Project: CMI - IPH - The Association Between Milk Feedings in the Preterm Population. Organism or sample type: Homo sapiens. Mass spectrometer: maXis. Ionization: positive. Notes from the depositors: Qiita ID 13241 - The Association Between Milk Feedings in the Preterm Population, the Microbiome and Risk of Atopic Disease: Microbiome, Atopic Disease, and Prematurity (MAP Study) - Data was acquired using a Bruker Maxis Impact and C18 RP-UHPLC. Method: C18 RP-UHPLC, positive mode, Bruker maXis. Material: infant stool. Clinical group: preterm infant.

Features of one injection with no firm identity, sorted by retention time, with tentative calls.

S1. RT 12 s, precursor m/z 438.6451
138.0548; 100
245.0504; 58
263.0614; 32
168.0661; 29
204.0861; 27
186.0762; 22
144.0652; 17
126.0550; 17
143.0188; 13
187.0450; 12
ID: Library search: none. Formula: undetermined. Low-mass fragments fit 168.0661 C8H10NO3+, 144.0652 C6H10NO3+.

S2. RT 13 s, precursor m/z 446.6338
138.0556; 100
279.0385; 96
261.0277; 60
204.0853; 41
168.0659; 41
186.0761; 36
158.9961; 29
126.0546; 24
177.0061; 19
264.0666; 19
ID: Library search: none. Formula: undetermined. Low-mass fragments fit 168.0659 C8H10NO3+, 138.0556 C7H8NO2+.

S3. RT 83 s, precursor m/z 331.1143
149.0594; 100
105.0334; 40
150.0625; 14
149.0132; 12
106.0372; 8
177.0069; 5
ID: Ion C16H20NaO6+, likely [M+Na]+ of C16H20O6; structure open. Estimated probability 0.83.
Ranked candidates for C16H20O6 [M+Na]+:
- 2-[2-(2-prop-2-enoyloxyethoxy)ethoxy]ethyl benzoate, C=CC(=O)OCCOCCOCCOC(=O)c1ccccc1: 0.09
- CCOC(=O)CC1(C2(c3ccccc3)OCCO2)OCCO1: 0.08
- other: 0.83

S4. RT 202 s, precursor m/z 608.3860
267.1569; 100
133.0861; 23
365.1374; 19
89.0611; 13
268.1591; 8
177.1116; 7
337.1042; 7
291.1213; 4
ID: Ion formula probably C26H58NO14+.

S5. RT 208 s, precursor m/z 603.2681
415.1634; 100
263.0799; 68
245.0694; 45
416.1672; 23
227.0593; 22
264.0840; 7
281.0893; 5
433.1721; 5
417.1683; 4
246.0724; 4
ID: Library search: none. Tentative formulas, best first: C32H40N2NaO8+ (98% of fragment height).

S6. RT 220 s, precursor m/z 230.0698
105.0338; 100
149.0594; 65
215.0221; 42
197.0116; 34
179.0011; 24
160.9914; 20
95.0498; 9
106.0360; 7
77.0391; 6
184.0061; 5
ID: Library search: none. Formula: undetermined. Low-mass fragments fit 95.0498 C6H7O+, 77.0391 C6H5+.

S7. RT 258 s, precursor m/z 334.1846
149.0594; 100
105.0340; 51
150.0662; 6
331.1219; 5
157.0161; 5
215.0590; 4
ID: Ion formula probably C15H28NO7+. Another ion of the same compound would help confirm this. Estimated probability 0.87.

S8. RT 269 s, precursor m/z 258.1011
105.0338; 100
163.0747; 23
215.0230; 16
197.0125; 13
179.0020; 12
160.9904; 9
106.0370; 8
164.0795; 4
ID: Probably not a sample metabolite as such: calcium adduct ion, CaC10H20NO4+. Estimated probability 0.52.

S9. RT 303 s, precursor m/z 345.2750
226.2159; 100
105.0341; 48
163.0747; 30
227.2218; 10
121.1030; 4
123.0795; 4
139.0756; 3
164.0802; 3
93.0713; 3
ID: [M+H]+ of C18H36N2O4; probably CCCCCCCCCCCC(=O)NCCN(CCO)CC(=O)O or a near isomer. Estimated probability 0.75.
Ranked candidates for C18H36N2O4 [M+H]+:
- CCCCCCCCCCCC(=O)NCCN(CCO)CC(=O)O: 0.75
- other: 0.25

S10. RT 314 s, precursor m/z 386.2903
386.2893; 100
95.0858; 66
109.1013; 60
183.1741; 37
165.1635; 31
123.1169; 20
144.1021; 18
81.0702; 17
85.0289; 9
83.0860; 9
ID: Ion C21H40NO5+, likely [M+H]+ of C21H39NO5; structure open. Estimated probability 0.85.

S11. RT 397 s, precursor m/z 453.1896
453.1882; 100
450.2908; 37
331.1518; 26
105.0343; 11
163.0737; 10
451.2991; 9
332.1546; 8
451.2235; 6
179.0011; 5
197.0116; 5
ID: Ion formula probably C24H30NaO7+.

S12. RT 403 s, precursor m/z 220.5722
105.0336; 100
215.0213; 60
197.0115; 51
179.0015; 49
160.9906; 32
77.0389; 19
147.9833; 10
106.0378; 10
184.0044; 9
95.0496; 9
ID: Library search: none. Formula: undetermined.

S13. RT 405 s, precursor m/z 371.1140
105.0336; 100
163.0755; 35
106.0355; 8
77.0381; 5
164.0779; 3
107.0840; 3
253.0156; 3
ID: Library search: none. Tentative formulas, best first: C21H15N4O3+ (72% of fragment height).

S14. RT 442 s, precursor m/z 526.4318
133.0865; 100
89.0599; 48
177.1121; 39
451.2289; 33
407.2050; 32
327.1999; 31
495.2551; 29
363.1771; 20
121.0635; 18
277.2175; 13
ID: Ion formula probably C27H60NO8+. Estimated probability 0.53.

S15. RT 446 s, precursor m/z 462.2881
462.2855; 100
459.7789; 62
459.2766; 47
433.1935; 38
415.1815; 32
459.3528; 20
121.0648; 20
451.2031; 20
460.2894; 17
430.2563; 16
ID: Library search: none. Formula: undetermined.

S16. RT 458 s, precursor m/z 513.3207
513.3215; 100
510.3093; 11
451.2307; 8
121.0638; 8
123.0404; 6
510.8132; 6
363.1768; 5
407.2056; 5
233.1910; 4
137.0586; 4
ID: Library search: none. Formula: undetermined.

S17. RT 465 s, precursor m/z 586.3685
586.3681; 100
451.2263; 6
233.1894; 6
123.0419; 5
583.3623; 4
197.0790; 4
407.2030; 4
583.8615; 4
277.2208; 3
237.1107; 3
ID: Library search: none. Formula: undetermined.

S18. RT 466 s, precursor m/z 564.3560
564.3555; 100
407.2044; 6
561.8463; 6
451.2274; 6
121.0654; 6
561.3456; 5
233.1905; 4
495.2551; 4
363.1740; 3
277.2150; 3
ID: Ion formula probably C24H54NO13+. This spectrum alone may not be enough to confirm it.

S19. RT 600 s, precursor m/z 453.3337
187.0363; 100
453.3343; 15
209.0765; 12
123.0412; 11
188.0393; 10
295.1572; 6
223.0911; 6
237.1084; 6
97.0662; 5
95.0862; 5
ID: Ion formula probably C28H46NaO3+. Estimated probability 0.59.
Ranked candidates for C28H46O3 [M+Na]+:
- Cc1cc(O)c(C=O)c2c1OC(C)(CCCC(C)CCCC(C)CCCC(C)C)CC2: 0.11
- CC(=CCC1=C(O)C(C)=C(C)C(=O)C1=O)CCCC(C)CCCC(C)CCCC(C)C: 0.06
- Cc1c(O)cc2c(c1C)OC(C)(CCCC(C)CCCC(C)CCCC(C)C)CC2=O: 0.05
- CC(=O)c1c(O)ccc2c1OC(C)(CCCC(C)CCCC(C)CCCC(C)C)CC2: 0.05
- Cc1c(O)cc2c(c1C=O)OC(C)(CCCC(C)CCCC(C)CCCC(C)C)CC2: 0.05
- other: 0.68

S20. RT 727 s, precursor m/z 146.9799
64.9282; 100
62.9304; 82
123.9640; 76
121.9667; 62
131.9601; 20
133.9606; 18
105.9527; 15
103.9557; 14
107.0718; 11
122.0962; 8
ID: Reads as inorganic or metal-containing ion. Estimated probability 0.80.
